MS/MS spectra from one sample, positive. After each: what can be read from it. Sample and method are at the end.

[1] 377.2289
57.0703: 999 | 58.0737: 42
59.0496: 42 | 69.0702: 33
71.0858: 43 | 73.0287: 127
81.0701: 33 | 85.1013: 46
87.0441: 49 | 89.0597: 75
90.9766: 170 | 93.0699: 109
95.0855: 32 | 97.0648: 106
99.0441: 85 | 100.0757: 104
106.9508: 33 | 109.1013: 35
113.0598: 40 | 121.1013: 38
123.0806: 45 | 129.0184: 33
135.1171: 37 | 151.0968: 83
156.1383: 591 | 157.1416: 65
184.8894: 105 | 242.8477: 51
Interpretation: Low-mass fragments fit 156.1383 C9H18NO+, 151.0968 C6H15O4+, 100.0757 C5H10NO+, 99.0441 C5H7O2+, 97.0648 C6H9O+, 93.0699 C7H9+, 89.0597 C4H9O2+, 73.0287 C3H5O2+, 57.0703 C4H9+. tR 410 s.

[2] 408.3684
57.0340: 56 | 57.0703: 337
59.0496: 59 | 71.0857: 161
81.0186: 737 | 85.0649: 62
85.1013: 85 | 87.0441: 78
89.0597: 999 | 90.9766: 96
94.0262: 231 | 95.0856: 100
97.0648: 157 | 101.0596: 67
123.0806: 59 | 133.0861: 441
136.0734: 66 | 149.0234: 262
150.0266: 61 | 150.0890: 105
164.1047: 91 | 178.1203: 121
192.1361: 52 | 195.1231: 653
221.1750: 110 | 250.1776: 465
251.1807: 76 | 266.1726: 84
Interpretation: Ion C22H50NO5+, likely [M+NH4]+ of C22H46O5; structure open. tR 411 s.
Possible structures for C22H46O5 [M+NH4]+ (probability): 2-[2-[2-(2-tetradecoxyethoxy)ethoxy]ethoxy]ethanol, CCCCCCCCCCCCCCOCCOCCOCCOCCO: 0.41; something else: 0.59
Annotated peaks: 57.0340 C3H5O+; 57.0703 C4H9+; 59.0496 C3H7O+; 71.0857 C5H11+; 81.0186 CH5O4+; 85.0649 C5H9O+; 85.1013 C6H13+; 87.0441 C4H7O2+; 95.0856 C7H11+; 97.0648 C6H9O+; 101.0596 C5H9O2+; 195.1231 C8H19O5+; 221.1750 C11H25O4+

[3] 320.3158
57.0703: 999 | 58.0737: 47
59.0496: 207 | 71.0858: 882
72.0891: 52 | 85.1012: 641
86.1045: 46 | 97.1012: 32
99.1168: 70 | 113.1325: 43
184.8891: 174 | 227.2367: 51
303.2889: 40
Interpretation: Ion C18H42NO3+, likely [M+NH4]+ of C18H38O3; structure open. Class: Organooxygen compounds. tR 413 s.
Possible structures for C18H38O3 [M+NH4]+ (probability): 1-(1-dodecoxypropan-2-yloxy)propan-2-ol, CCCCCCCCCCCCOCC(C)OCC(C)O: 0.24; something else: 0.76
Annotated peaks: 57.0703 C4H9+; 59.0496 C3H7O+; 71.0858 C5H11+; 85.1012 C6H13+; 99.1168 C7H15+; 113.1325 C8H17+; 227.2367 C15H31O+ (loss of C3H11NO2); 303.2889 C18H39O3+ (loss of NH3)

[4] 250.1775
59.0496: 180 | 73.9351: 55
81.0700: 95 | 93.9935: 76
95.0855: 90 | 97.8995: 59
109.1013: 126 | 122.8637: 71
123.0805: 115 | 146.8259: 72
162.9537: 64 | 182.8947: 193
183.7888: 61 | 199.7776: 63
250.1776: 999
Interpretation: Ion formula C13H25NNaO2+; adduct and structure open. This ion alone may not settle the call. tR 417 s.

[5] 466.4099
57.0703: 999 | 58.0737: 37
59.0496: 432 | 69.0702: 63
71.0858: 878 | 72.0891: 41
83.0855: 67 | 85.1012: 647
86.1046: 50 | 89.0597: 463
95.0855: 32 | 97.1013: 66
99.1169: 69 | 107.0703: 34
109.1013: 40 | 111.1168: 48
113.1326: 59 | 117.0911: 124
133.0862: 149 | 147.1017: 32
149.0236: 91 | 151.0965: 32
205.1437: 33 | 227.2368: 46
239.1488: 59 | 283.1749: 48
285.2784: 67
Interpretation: Tentatively CCCCCCCCCCCCCCCOCCOCCOCCOCCOCCO or a related isomer (C25H52O6, [M+NH4]+). Class: Organooxygen compounds. tR 418 s.
Possible structures for C25H52O6 [M+NH4]+ (probability): CCCCCCCCCCCCCCCOCCOCCOCCOCCOCCO: 0.13; CCCCCCCCCCCCCOCC(C)OCC(C)OCCOCCOCCO: 0.05; something else: 0.82
Annotated peaks: 57.0703 C4H9+; 59.0496 C3H7O+; 69.0702 C5H9+; 71.0858 C5H11+; 83.0855 C6H11+; 85.1012 C6H13+; 97.1013 C7H13+; 99.1169 C7H15+; 111.1168 C8H15+; 113.1326 C8H17+; 117.0911 C6H13O2+; 227.2368 C15H31O+; 239.1488 C10H23O6+

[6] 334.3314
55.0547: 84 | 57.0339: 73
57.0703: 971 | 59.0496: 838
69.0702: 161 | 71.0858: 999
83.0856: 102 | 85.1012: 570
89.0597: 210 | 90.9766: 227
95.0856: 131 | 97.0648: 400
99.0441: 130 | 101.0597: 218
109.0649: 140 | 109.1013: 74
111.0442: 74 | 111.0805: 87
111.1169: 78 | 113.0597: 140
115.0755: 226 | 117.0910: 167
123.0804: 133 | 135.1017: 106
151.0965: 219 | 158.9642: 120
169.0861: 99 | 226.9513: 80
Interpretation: Ion formula probably C19H44NO3+. This ion alone may not settle the call. tR 420 s.
Annotated peaks: 55.0547 C4H7+; 57.0339 C3H5O+; 57.0703 C4H9+; 59.0496 C3H7O+; 69.0702 C5H9+; 71.0858 C5H11+; 83.0856 C6H11+; 85.1012 C6H13+; 95.0856 C7H11+; 97.0648 C6H9O+; 101.0597 C5H9O2+; 109.1013 C8H13+; 111.0805 C7H11O+; 111.1169 C8H15+; 115.0755 C6H11O2+; 117.0910 C6H13O2+; 135.1017 C6H15O3+

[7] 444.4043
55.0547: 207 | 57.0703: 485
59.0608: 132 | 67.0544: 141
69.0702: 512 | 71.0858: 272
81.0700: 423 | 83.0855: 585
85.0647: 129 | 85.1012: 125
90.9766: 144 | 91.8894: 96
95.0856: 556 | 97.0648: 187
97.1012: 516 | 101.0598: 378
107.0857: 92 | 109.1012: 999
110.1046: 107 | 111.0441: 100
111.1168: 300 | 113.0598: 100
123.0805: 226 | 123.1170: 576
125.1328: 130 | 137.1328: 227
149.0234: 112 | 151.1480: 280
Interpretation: Ion C26H54NO4+, likely [M+NH4]+ of C26H50O4; structure open. tR 422 s.
Annotated peaks: 55.0547 C4H7+; 57.0703 C4H9+; 67.0544 C5H7+; 69.0702 C5H9+; 71.0858 C5H11+; 81.0700 C6H9+; 83.0855 C6H11+; 85.0647 C5H9O+; 85.1012 C6H13+; 95.0856 C7H11+; 97.0648 C6H9O+; 97.1012 C7H13+; 101.0598 C5H9O2+; 107.0857 C8H11+; 109.1012 C8H13+; 111.0441 C6H7O2+; 111.1168 C8H15+; 113.0598 C6H9O2+; 123.1170 C9H15+; 125.1328 C9H17+; 137.1328 C10H17+; 151.1480 C11H19+

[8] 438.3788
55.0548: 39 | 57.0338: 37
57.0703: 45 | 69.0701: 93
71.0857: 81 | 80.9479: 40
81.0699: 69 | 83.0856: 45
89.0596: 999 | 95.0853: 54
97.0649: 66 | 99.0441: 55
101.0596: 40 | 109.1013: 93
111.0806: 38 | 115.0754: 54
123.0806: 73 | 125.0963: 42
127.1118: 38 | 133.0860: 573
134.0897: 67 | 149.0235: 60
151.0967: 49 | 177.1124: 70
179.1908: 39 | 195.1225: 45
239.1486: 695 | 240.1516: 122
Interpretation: Ion C23H52NO6+, likely [M+NH4]+ of C23H48O6; structure open. Class: Organooxygen compounds. tR 423 s.
Possible structures for C23H48O6 [M+NH4]+ (probability): 2-[2-[2-[2-(2-tridecoxyethoxy)ethoxy]ethoxy]ethoxy]ethanol, CCCCCCCCCCCCCOCCOCCOCCOCCOCCO: 0.13; CCCCCCCCCCCC(C)OCCOCCOCCOCCOCCO (in silico): 0.08; CCCCCCCC(CCCCC)OCCOCCOCCOCCOCCO: 0.03; something else: 0.76
Annotated peaks: 57.0703 C4H9+; 69.0701 C5H9+; 71.0857 C5H11+; 81.0699 C6H9+; 83.0856 C6H11+; 95.0853 C7H11+; 97.0649 C6H9O+; 99.0441 C5H7O2+; 101.0596 C5H9O2+; 109.1013 C8H13+; 115.0754 C6H11O2+; 125.0963 C8H13O+; 151.0967 C6H15O4+; 195.1225 C8H19O5+; 239.1486 C10H23O6+

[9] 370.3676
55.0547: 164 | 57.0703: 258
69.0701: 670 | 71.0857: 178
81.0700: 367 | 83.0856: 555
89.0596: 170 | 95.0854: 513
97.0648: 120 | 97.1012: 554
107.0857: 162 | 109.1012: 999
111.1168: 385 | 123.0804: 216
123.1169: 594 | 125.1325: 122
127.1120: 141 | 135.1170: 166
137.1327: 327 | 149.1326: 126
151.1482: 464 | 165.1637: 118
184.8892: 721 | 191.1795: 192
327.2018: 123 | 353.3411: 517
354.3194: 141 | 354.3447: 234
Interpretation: Ion C23H48NO2+, likely [M+NH4]+ of C23H44O2; structure open. tR 423 s.
Annotated peaks: 55.0547 C4H7+; 57.0703 C4H9+; 69.0701 C5H9+; 71.0857 C5H11+; 81.0700 C6H9+; 83.0856 C6H11+; 95.0854 C7H11+; 97.0648 C6H9O+; 97.1012 C7H13+; 107.0857 C8H11+; 109.1012 C8H13+; 111.1168 C8H15+; 123.1169 C9H15+; 125.1325 C9H17+; 127.1120 C8H15O+; 135.1170 C10H15+; 137.1327 C10H17+; 149.1326 C11H17+; 151.1482 C11H19+; 165.1637 C12H21+; 191.1795 C14H23+; 353.3411 C23H45O2+ (loss of NH3)

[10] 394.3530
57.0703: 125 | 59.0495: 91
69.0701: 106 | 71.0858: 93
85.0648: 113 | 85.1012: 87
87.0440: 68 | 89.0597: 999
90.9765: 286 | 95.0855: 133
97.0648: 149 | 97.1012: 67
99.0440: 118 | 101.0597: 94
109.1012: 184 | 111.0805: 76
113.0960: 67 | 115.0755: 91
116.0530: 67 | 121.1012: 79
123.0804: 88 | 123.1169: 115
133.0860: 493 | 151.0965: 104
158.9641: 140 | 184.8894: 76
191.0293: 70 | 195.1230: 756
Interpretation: Low-mass fragments fit 151.0965 C6H15O4+, 133.0860 C6H13O3+, 123.1169 C9H15+, 121.1012 C9H13+, 115.0755 C6H11O2+, 113.0960 C7H13O+, 111.0805 C7H11O+, 109.1012 C8H13+, 101.0597 C5H9O2+, 99.0440 C5H7O2+, 97.1012 C7H13+, 97.0648 C6H9O+, 95.0855 C7H11+, 89.0597 C4H9O2+, 87.0440 C4H7O2+, 85.1012 C6H13+, 85.0648 C5H9O+, 71.0858 C5H11+, 69.0701 C5H9+, 59.0495 C3H7O+, 57.0703 C4H9+. Commonly read as 133.0860 (polyethylene glycol unit), 89.0597 (polyethylene glycol unit), though other structures fit. tR 424 s.

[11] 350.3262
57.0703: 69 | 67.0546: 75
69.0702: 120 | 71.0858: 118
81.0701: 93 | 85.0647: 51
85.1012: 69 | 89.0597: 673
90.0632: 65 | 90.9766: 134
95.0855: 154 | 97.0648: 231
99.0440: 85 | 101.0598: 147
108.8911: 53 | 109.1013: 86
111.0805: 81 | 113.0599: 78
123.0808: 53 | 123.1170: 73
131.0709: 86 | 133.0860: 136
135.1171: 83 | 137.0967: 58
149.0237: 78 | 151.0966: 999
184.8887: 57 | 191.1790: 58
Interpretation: Ion formula probably C19H44NO4+. The call may need more than this one scan. tR 425 s.
Possible structures for C19H40O4 [M+NH4]+ (probability): 2-[2-(2-tridecoxyethoxy)ethoxy]ethanol, CCCCCCCCCCCCCOCCOCCOCCO: 0.24; 2-[2-(2-tridecan-2-yloxyethoxy)ethoxy]ethanol, CCCCCCCCCCCC(C)OCCOCCOCCO: 0.03; 2-[2-[2-(11-methyldodecoxy)ethoxy]ethoxy]ethanol, CC(C)CCCCCCCCCCOCCOCCOCCO: 0.03; something else: 0.70
Annotated peaks: 57.0703 C4H9+; 67.0546 C5H7+; 69.0702 C5H9+; 71.0858 C5H11+; 81.0701 C6H9+; 85.0647 C5H9O+; 85.1012 C6H13+; 95.0855 C7H11+; 97.0648 C6H9O+; 99.0440 C5H7O2+; 101.0598 C5H9O2+; 109.1013 C8H13+; 111.0805 C7H11O+; 113.0599 C6H9O2+; 123.1170 C9H15+; 131.0709 C6H11O3+; 135.1171 C10H15+; 137.0967 C9H13O+; 151.0966 C6H15O4+; 191.1790 C14H23+

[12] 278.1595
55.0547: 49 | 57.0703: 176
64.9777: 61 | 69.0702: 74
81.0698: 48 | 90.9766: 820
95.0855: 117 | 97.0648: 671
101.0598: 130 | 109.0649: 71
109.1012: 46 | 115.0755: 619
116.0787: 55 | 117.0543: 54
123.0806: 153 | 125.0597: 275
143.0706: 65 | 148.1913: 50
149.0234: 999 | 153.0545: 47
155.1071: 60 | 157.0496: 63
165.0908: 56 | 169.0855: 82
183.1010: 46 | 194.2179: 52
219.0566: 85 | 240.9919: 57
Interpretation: Ion C12H24NO6+, likely [M+NH4]+ of C12H20O6; structure open. tR 426 s.
Annotated peaks: 55.0547 C4H7+; 57.0703 C4H9+; 69.0702 C5H9+; 81.0698 C6H9+; 95.0855 C7H11+; 97.0648 C6H9O+; 101.0598 C5H9O2+; 109.0649 C7H9O+; 109.1012 C8H13+; 115.0755 C6H11O2+; 117.0543 C5H9O3+; 125.0597 C7H9O2+; 143.0706 C7H11O3+; 149.0234 C8H5O3+; 155.1071 C9H15O2+; 165.0908 C10H13O2+; 169.0855 C9H13O3+; 183.1010 C10H15O3+ (loss of C2H9NO3)

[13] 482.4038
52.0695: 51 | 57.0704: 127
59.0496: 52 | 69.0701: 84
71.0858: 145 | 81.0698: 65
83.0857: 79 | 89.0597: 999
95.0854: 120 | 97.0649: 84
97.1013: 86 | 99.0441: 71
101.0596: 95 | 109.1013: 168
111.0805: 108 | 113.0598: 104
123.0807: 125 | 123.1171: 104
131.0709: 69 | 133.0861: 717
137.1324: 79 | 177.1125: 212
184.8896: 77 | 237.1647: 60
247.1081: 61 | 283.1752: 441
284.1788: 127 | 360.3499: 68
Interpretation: Ion C25H56NO7+, likely [M+NH4]+ of C25H52O7; structure open. tR 427 s.
Possible structures for C25H52O7 [M+NH4]+ (probability): CCCCCCCCCCCCCOCCOCCOCCOCCOCCOCCO: 0.13; CCCCCCCCCCCC(C)OCCOCCOCCOCCOCCOCCO (in silico): 0.07; something else: 0.80
Annotated peaks: 57.0704 C4H9+; 59.0496 C3H7O+; 69.0701 C5H9+; 71.0858 C5H11+; 81.0698 C6H9+; 83.0857 C6H11+; 95.0854 C7H11+; 97.0649 C6H9O+; 97.1013 C7H13+; 99.0441 C5H7O2+; 101.0596 C5H9O2+; 109.1013 C8H13+; 111.0805 C7H11O+; 113.0598 C6H9O2+; 123.1171 C9H15+; 131.0709 C6H11O3+; 137.1324 C10H17+; 283.1752 C12H27O7+

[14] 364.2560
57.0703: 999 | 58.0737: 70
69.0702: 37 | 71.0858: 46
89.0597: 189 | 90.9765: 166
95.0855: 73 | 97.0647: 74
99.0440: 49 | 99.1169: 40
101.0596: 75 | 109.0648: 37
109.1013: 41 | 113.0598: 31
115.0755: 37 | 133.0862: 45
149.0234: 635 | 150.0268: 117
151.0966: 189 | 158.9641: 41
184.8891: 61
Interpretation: Low-mass fragments fit 151.0966 C6H15O4+, 101.0596 C5H9O2+, 97.0647 C6H9O+, 95.0855 C7H11+, 89.0597 C4H9O2+, 57.0703 C4H9+. Commonly read as 89.0597 (polyethylene glycol unit), though other structures fit. tR 429 s.

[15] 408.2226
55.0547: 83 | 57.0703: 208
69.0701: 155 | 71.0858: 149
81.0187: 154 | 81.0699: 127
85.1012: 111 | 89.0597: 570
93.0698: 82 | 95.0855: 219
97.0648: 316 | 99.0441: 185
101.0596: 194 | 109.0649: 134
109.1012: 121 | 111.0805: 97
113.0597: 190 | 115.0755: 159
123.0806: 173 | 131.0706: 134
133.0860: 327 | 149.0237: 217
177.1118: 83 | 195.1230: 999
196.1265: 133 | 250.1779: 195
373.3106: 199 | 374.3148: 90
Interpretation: Ion formula probably C18H34NO9+. tR 429 s.
Annotated peaks: 55.0547 C4H7+; 57.0703 C4H9+; 69.0701 C5H9+; 71.0858 C5H11+; 81.0187 CH5O4+; 81.0699 C6H9+; 85.1012 C6H13+; 89.0597 C4H9O2+; 93.0698 C7H9+; 95.0855 C7H11+; 97.0648 C6H9O+; 99.0441 C5H7O2+; 101.0596 C5H9O2+; 109.0649 C7H9O+; 109.1012 C8H13+; 111.0805 C7H11O+; 113.0597 C6H9O2+; 115.0755 C6H11O2+; 131.0706 C6H11O3+; 133.0860 C6H13O3+; 149.0237 C8H5O3+; 177.1118 C8H17O4+; 195.1230 C8H19O5+

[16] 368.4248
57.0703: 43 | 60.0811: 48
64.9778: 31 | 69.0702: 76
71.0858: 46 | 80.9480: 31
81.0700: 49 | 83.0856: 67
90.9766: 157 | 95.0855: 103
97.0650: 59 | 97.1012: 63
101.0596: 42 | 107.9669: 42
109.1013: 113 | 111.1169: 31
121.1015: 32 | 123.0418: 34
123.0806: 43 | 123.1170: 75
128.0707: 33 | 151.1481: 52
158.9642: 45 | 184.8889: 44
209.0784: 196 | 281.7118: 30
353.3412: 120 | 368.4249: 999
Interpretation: Low-mass fragments fit 151.1481 C11H19+, 128.0707 C6H10NO2+, 123.1170 C9H15+, 121.1015 C9H13+, 111.1169 C8H15+, 109.1013 C8H13+, 101.0596 C5H9O2+, 97.1012 C7H13+, 97.0650 C6H9O+, 95.0855 C7H11+, 83.0856 C6H11+, 81.0700 C6H9+, 71.0858 C5H11+, 69.0702 C5H9+, 60.0811 C3H10N+, 57.0703 C4H9+. tR 430 s.

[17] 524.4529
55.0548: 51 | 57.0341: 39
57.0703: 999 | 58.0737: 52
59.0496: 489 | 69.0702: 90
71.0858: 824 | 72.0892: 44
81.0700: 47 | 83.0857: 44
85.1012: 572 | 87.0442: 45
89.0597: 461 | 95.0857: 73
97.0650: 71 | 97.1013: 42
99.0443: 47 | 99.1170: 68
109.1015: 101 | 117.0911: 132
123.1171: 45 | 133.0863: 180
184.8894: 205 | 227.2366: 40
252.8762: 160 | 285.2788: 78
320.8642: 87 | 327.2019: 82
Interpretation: Low-mass fragments fit 133.0863 C6H13O3+, 117.0911 C6H13O2+, 109.1015 C8H13+, 99.1170 C7H15+, 97.0650 C6H9O+, 95.0857 C7H11+, 89.0597 C4H9O2+, 85.1012 C6H13+, 71.0858 C5H11+, 69.0702 C5H9+, 59.0496 C3H7O+, 57.0703 C4H9+, 55.0548 C4H7+. Commonly read as 133.0863 (polyethylene glycol unit), 89.0597 (polyethylene glycol unit), though other structures fit. tR 431 s.

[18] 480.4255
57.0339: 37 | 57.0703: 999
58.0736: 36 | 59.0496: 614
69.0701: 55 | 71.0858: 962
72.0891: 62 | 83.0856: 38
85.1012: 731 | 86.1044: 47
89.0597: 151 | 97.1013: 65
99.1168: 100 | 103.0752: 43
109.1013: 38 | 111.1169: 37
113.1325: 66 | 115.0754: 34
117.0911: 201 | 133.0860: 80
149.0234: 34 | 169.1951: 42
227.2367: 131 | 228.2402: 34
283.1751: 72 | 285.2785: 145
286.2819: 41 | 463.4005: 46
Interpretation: Tentatively CCCCCCCCCCCCCOCC(C)OCC(C)OCC(C)OCCOCCO or a related isomer (C26H54O6, [M+NH4]+). Class: Organooxygen compounds. tR 433 s.
Possible structures for C26H54O6 [M+NH4]+ (probability): CCCCCCCCCCCCCOCC(C)OCC(C)OCC(C)OCCOCCO: 0.35; CCCCCCCCCCCCCCOCC(C)OCC(C)OCCOCCOCCO: 0.05; something else: 0.60
Annotated peaks: 57.0703 C4H9+; 59.0496 C3H7O+; 69.0701 C5H9+; 71.0858 C5H11+; 85.1012 C6H13+; 97.1013 C7H13+; 99.1168 C7H15+; 103.0752 C5H11O2+; 113.1325 C8H17+; 117.0911 C6H13O2+; 169.1951 C12H25+; 227.2367 C15H31O+; 463.4005 C26H55O6+ (loss of NH3)

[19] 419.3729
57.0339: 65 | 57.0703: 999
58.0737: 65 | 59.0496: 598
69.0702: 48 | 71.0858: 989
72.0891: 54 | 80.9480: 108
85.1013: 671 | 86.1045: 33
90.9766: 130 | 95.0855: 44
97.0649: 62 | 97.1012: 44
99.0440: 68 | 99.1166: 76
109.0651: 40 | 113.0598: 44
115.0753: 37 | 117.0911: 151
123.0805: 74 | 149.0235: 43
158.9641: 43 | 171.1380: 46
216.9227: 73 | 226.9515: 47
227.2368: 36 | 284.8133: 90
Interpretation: Tentatively CCCCCCCCCCCCOCC(C)OCC(C)OCC(C)OCC(C)O or a related isomer (C24H50O5, [M+H]+). Class: Organooxygen compounds. tR 435 s.
Possible structures for C24H50O5 [M+H]+ (probability): CCCCCCCCCCCCOCC(C)OCC(C)OCC(C)OCC(C)O: 0.53; 2-[2-[2-(2-dodecoxypropoxy)propoxy]propoxy]propan-1-ol, CCCCCCCCCCCCOC(C)COC(C)COC(C)COC(C)CO: 0.20; something else: 0.27
Annotated peaks: 57.0339 C3H5O+; 57.0703 C4H9+; 59.0496 C3H7O+; 69.0702 C5H9+; 71.0858 C5H11+; 85.1013 C6H13+; 95.0855 C7H11+; 97.0649 C6H9O+; 97.1012 C7H13+; 99.0440 C5H7O2+; 99.1166 C7H15+; 113.0598 C6H9O2+; 117.0911 C6H13O2+; 171.1380 C10H19O2+

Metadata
Run details: blank injection
MassIVE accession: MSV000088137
